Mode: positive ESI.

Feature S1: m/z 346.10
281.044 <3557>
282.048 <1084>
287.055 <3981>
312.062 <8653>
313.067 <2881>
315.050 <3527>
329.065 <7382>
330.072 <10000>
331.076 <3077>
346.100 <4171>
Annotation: The ion is C18H17O7+. What was isolated is the M+1 isotope of that ion. Estimated probability 0.97. tR 4.5 min.

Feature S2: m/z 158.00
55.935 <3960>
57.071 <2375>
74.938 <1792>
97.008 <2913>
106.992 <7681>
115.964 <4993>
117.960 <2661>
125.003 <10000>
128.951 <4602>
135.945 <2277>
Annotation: Likely inorganic or metal-containing ion. Estimated probability 0.80. tR 4.5 min.

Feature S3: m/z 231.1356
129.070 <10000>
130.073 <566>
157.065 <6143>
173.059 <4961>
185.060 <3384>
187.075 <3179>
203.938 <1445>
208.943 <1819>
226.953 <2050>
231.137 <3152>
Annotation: No confident match or formula. tR 4.6 min.

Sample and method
Organism or sample type: Euphorbiaceae
Acquired on: Q-Exactive Plus
Preparation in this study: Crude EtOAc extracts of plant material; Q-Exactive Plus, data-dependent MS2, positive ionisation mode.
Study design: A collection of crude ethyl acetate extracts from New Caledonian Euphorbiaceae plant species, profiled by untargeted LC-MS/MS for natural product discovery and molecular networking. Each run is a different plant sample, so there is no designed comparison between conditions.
Setting: New Caledonia
Extract: ethyl acetate
Material: plant crude extract
Method: Q-Exactive Plus, ddMS2, positive mode
Title: New Caledonian Euphorbiaceae part1
